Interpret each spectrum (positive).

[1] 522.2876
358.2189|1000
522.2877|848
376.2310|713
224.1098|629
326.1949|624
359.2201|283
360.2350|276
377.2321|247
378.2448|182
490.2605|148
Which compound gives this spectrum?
Mass differences fit CH4O to 490.2605, C6H10O4 to 376.2310, C6H10O5 to 360.2350. Tentative formulas, best first: C28H44NO6S+ 0.26. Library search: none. Retention 3.1 min.

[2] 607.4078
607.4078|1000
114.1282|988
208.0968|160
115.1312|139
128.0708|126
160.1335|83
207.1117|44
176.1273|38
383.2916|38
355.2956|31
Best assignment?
Likely formula C32H54N4O7 ([M+H]+, ion C32H55N4O7+). Estimated probability 0.83. Retention 3.2 min.
Annotated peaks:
- 607.4078 = C32H55N4O7+ precursor
- 208.0968 = C11H14NO3+
- 207.1117 = C11H15N2O2+
- 160.1335 = C8H18NO2+
- 128.0708 = C6H10NO2+
- 114.1282 = C7H16N+

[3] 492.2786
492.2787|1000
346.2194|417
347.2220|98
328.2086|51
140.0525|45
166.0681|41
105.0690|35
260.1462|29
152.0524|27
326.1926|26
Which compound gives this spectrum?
Ion formula probably C27H42NO5S+. Estimated probability 0.81. Retention 3.2 min.
Annotated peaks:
- 492.2787 = C27H42NO5S+ precursor
- 346.2194 = C21H32NOS+
- 328.2086 = C21H30NS+
- 326.1926 = C21H28NS+
- 260.1462 = C16H22NS+
- 166.0681 = C9H12NS+
- 152.0524 = C8H10NS+
- 140.0525 = C7H10NS+
- 105.0690 = C8H9+

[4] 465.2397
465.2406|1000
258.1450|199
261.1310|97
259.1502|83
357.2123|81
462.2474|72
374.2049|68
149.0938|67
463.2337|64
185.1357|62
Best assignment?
No formula scored well. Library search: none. Retention 3.2 min.

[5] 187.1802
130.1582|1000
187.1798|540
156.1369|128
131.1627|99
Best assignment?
Ion formula probably C10H23N2O+. The call may need more than this one scan. Estimated probability 0.79. Retention 3.2 min.
Annotated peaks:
- 130.1582 = C8H20N+ (loss of C2H3NO)
Structure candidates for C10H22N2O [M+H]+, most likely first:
- 1,1-dibutyl-3-methylurea, CCCCN(CCCC)C(=O)NC: 10%
- not listed: 90%

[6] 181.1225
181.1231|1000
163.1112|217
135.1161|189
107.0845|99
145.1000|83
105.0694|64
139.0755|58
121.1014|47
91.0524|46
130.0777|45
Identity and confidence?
Likely Dihydroactinidiolide, CC1(C)CCCC2(C)OC(=O)C=C12 (C11H16O2, [M+H]+). Estimated probability 0.73. Retention 3.3 min.
Annotated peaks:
- 181.1231 = C11H17O2+ precursor
- 163.1112 = C11H15O+ (loss of H2O)
- 145.1000 = C11H13+ (loss of 2 H2O)
- 139.0755 = C8H11O2+ (loss of C3H6)
- 135.1161 = C10H15+ (loss of CH2O2)
- 130.0777 = C10H10+•
- 121.1014 = C9H13+ (loss of C2H4O2)
- 107.0845 = C8H11+ (loss of C3H6O2)
- 105.0694 = C8H9+ (loss of C3H8O2)
Structure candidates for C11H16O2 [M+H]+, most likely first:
- Dihydroactinidiolide, CC1(C)CCCC2(C)OC(=O)C=C12: 73%
- 3,6,6-trimethyl-4,5,7,7a-tetrahydro-1-benzofuran-2-one, CC1=C2CCC(C)(C)CC2OC1=O: 6%
- 3,4-dimethyl-1-oxaspiro[4.5]dec-3-en-2-one, CC1=C(C)C2(CCCCC2)OC1=O: 5%
- not listed: 16%

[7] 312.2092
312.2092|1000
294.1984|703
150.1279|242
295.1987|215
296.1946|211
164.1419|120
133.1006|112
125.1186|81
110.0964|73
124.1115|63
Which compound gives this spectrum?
Ion formula probably C18H31ClNO+. Estimated probability 0.59. Retention 3.3 min.
Annotated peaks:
- 312.2092 = C18H31ClNO+ precursor
- 294.1984 = C18H29ClN+ (loss of H2O)
- 150.1279 = C10H16N+
- 133.1006 = C10H13+
- 124.1115 = C8H14N+
- 110.0964 = C7H12N+

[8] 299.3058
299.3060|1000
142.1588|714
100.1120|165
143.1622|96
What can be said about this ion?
Small ions: 142.1588 C9H20N+, 100.1120 C6H14N+. Tentative formulas, best first: C18H39N2O+ 0.20. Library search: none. Retention 3.3 min.

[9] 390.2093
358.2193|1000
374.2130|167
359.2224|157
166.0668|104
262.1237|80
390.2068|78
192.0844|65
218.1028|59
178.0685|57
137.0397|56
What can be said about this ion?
Ion formula probably C22H32NO3S+. This scan alone may not settle the call. Retention 3.4 min.

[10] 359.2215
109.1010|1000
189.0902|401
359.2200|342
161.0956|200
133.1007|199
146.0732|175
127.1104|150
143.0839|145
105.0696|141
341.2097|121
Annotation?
Likely formula C22H30O4 ([M+H]+, ion C22H31O4+). Estimated probability 0.83. Retention 3.4 min.
Annotated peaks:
- 359.2200 = C22H31O4+ precursor
- 341.2097 = C22H29O3+ (loss of H2O)
- 189.0902 = C12H13O2+
- 161.0956 = C11H13O+
- 146.0732 = C10H10O+•
- 133.1007 = C10H13+
- 109.1010 = C8H13+
- 105.0696 = C8H9+
Structure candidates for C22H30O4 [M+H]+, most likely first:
- CC(C=CC=C(C)C(=O)CC12OC1(C)CC(O)CC2(C)C)=CC=CC=O (in silico): 11%
- not listed: 89%

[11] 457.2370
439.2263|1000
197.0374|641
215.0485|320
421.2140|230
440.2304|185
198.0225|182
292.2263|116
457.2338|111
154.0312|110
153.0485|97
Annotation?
Mass differences fit H2O to 439.2263, 2 H2O to 421.2140. No formula scored well. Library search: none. Retention 3.4 min.

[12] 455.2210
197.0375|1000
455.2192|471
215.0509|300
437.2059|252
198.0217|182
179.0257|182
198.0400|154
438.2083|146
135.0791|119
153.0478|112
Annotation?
Tentative formulas, best first: C22H35N2O6S+ 0.10. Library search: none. Retention 3.6 min.

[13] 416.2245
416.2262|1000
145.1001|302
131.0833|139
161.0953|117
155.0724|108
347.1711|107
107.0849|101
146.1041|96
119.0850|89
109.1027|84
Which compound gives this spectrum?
Ion formula probably C24H34NO3S+. This scan alone may not settle the call. Estimated probability 0.75. Retention 3.6 min.
Annotated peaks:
- 416.2262 = C24H34NO3S+ precursor
- 347.1711 = C23H25NS+•
- 161.0953 = C11H13O+
- 155.0724 = C11H9N+•
- 145.1001 = C11H13+
- 119.0850 = C9H11+
- 107.0849 = C8H11+

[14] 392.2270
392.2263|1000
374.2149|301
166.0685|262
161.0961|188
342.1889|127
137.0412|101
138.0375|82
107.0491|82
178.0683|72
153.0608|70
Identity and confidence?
Ion formula probably C22H34NO3S+. Estimated probability 0.70. Retention 3.7 min.
Annotated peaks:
- 392.2263 = C22H34NO3S+ precursor
- 374.2149 = C22H32NO2S+ (loss of H2O)
- 342.1889 = C21H28NOS+ (loss of CH6O2)
- 178.0683 = C10H12NS+
- 166.0685 = C9H12NS+
- 161.0961 = C11H13O+
- 153.0608 = C8H11NS+•
- 138.0375 = C7H8NS+
- 137.0412 = C8H9S+
- 107.0491 = C7H7O+

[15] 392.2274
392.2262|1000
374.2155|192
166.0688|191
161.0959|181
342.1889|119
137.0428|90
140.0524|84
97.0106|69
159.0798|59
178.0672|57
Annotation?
Ion formula probably C22H34NO3S+. Estimated probability 0.70. Retention 3.7 min.
Annotated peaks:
- 392.2262 = C22H34NO3S+ precursor
- 374.2155 = C22H32NO2S+ (loss of H2O)
- 342.1889 = C21H28NOS+ (loss of CH6O2)
- 178.0672 = C10H12NS+
- 166.0688 = C9H12NS+
- 161.0959 = C11H13O+
- 159.0798 = C11H11O+
- 140.0524 = C7H10NS+
- 137.0428 = C8H9S+
- 97.0106 = C5H5S+

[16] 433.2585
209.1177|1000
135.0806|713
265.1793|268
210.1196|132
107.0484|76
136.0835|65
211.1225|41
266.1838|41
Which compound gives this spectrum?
[M+H]+ of C25H36O6; best candidate, uncertain: CCCCOCC(O)COc1ccc(C(C)(C)c2ccc(OCC(O)CO)cc2)cc1. Class: Benzene and substituted derivatives. Estimated probability 0.52. Retention 3.7 min.
Annotated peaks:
- 265.1793 = C16H25O3+
- 209.1177 = C12H17O3+
- 135.0806 = C9H11O+
- 107.0484 = C7H7O+
Structure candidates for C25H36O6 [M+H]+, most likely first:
- CCCCOCC(O)COc1ccc(C(C)(C)c2ccc(OCC(O)CO)cc2)cc1: 52%
- CC(C)COCC(O)COc1ccc(C(C)(C)c2ccc(OCC(O)CO)cc2)cc1 (in silico): 3%
- not listed: 45%

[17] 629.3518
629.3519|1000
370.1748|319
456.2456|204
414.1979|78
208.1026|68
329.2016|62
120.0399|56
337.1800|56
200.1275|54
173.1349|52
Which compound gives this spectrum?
Likely formula C31H50N4O8 ([M+Na]+, ion C31H50N4NaO8+). Another ion of the same compound would help confirm this. Estimated probability 0.85. Retention 4.0 min.
Annotated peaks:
- 629.3519 = C31H50N4NaO8+ precursor
- 456.2456 = C23H35N3NaO5+
- 414.1979 = C20H29N3NaO5+
- 337.1800 = C22H25O3+
- 200.1275 = C10H18NO3+

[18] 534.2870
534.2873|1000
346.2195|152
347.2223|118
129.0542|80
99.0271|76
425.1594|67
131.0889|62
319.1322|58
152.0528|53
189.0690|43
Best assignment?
Tentative formulas, best first: C27H45NNaO6S+ 0.12. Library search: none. Retention 4.0 min.

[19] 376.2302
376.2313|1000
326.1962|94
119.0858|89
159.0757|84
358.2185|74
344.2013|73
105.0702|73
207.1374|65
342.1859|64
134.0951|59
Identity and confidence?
Ion formula C22H34NO2S+; adduct and structure open. This scan alone may not settle the call. Retention 4.0 min.

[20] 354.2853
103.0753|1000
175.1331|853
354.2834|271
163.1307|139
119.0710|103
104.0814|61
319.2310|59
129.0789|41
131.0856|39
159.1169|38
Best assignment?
[M+NH4]+ of C17H36O6; best candidate, uncertain: CCCCOCCOCCOCOCCOCCOCCCC. Class: Organooxygen compounds. Estimated probability 0.52. Retention 4.1 min.
Annotated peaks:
- 354.2834 = C17H40NO6+ precursor
- 175.1331 = C9H19O3+
- 119.0710 = C5H11O3+
- 103.0753 = C5H11O2+
Structure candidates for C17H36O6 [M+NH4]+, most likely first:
- CCCCOCCOCCOCOCCOCCOCCCC: 52%
- CC(C)COCCOCCOCOCCOCCOCC(C)C: 8%
- not listed: 40%

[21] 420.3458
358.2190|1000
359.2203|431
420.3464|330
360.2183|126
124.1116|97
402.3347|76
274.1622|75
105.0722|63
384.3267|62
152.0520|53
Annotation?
Ion formula C26H46NO3+; adduct and structure open. This scan alone may not settle the call. Much of the strong signal is not assigned to this ion. Retention 4.1 min.

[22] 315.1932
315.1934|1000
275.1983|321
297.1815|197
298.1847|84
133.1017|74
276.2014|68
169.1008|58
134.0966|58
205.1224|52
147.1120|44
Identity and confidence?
Likely formula C18H28O3 ([M+Na]+, ion C18H28NaO3+). Estimated probability 0.87. Retention 4.3 min.
Annotated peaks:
- 315.1934 = C18H28NaO3+ precursor
- 297.1815 = C18H26NaO2+ (loss of H2O)
- 205.1224 = C13H17O2+
- 169.1008 = C13H13+
- 133.1017 = C10H13+

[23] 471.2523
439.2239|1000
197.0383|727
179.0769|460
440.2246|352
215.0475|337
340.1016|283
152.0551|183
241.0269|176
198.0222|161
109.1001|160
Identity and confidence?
Mass differences fit CH4O to 439.2239. Tentative formulas, best first: C23H39N2O6S+ 0.14. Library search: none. Retention 4.3 min.

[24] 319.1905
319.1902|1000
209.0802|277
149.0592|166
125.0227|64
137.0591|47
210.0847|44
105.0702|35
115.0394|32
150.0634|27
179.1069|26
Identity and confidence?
[M+H]+ of C19H26O4; a weak lead is CCC=CCC=CCCCc1cc(=O)cc(CCC(=O)OC)o1 or something close to it. Estimated probability 0.65. Retention 4.4 min.
Annotated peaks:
- 319.1902 = C19H27O4+ precursor
- 209.0802 = C11H13O4+
- 179.1069 = C11H15O2+
- 149.0592 = C9H9O2+
- 137.0591 = C8H9O2+
- 125.0227 = C6H5O3+
- 115.0394 = C5H7O3+
- 105.0702 = C8H9+
Structure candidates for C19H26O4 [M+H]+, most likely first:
- CCC=CCC=CCCCc1cc(=O)cc(CCC(=O)OC)o1: 65%
- not listed: 35%

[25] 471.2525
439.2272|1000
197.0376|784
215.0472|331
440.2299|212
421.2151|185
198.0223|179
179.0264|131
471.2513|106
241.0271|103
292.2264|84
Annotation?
Mass differences fit CH4O to 439.2272. Tentative formulas, best first: C23H39N2O6S+ 0.22. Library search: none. Retention 4.4 min.

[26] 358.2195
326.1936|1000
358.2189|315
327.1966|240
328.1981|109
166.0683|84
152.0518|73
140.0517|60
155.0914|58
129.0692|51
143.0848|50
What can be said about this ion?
Mass differences fit CH4O to 326.1936. Small ions: 129.0692 C10H9+. No formula scored well. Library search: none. Retention 4.4 min.

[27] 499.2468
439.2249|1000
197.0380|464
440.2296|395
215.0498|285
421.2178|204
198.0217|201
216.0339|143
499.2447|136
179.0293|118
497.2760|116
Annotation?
Mass differences fit C2H4O2 to 439.2249. No formula scored well. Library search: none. Retention 4.4 min.

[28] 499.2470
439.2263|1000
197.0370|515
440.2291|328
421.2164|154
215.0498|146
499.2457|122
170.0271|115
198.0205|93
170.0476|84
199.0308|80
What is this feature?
Mass differences fit C2H4O2 to 439.2263. No formula scored well. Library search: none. Retention 4.5 min.

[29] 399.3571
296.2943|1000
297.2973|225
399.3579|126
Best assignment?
[M+H]+ of C23H46N2O3; probably pendecamaine, CCCCCCCCCCCCCCCC(=O)NCCC[N+](C)(C)CC(=O)[O-] or a near isomer. Class: Carboxylic acids and derivatives. Estimated probability 0.80. Retention 5.0 min.
Annotated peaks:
- 399.3579 = C23H47N2O3+ precursor
- 296.2943 = C19H38NO+
Structure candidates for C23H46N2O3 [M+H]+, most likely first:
- pendecamaine, CCCCCCCCCCCCCCCC(=O)NCCC[N+](C)(C)CC(=O)[O-]: 80%
- not listed: 20%

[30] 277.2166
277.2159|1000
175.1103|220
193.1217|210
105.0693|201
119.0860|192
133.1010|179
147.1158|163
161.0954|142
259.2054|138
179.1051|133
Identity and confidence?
Ion formula C18H29O2+; adduct and structure open. Estimated probability 1.00. Retention 5.0 min.
Annotated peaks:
- 277.2159 = C18H29O2+ precursor
- 259.2054 = C18H27O+ (loss of H2O)
- 193.1217 = C12H17O2+ (loss of C6H12)
- 161.0954 = C11H13O+
- 147.1158 = C11H15+
- 133.1010 = C10H13+
- 119.0860 = C9H11+
- 105.0693 = C8H9+

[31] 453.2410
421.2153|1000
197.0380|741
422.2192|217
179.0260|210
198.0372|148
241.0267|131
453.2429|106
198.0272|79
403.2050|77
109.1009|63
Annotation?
Mass differences fit CH4O to 421.2153. Small ions: 109.1009 C8H13+. No formula scored well. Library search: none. Retention 5.3 min.

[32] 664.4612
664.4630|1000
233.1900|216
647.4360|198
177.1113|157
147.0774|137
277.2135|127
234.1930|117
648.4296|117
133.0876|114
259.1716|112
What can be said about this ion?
Ion formula C34H66NO11+; adduct and structure open. This scan alone may not settle the call. Estimated probability 0.96. Retention 5.4 min.
Annotated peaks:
- 664.4630 = C34H66NO11+ precursor
- 648.4296 = C33H62NO11+ (loss of CH4)
- 647.4360 = C34H63O11+ (loss of NH3)
- 233.1900 = C16H25O+
- 177.1113 = C8H17O4+

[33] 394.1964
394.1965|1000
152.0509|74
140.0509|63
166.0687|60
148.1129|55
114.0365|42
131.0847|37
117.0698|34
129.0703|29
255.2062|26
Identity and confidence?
Small ions: 148.1129 C10H14N+, 129.0703 C10H9+, 117.0698 C9H9+. No formula scored well. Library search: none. Retention 5.4 min.

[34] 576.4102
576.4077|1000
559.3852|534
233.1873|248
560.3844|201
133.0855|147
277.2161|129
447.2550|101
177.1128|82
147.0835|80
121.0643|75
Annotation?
Likely Anapoe-X-114, CC(C)(C)CC(C)(C)c1ccc(OCCOCCOCCOCCOCCOCCOCCOCCO)cc1 (C30H54O9, [M+NH4]+). Class: Benzene and substituted derivatives. Estimated probability 0.73. Retention 5.4 min.
Annotated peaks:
- 576.4077 = C30H58NO9+ precursor
- 559.3852 = C30H55O9+ (loss of NH3)
- 277.2161 = C18H29O2+
- 177.1128 = C8H17O4+
- 133.0855 = C6H13O3+
- 121.0643 = C8H9O+
Structure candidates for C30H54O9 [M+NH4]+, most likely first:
- Anapoe-X-114, CC(C)(C)CC(C)(C)c1ccc(OCCOCCOCCOCCOCCOCCOCCOCCO)cc1: 73%
- CCCCCCCCc1ccc(OCCOCCOCCOCCOCCOCCOCCOCCO)cc1: 4%
- not listed: 23%

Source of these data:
Species: Cyanobacteria
MS platform: maXis
Study: Cyanobacteria Plate 32 33 34
Keywords: cyanobacterial extracts
MassIVE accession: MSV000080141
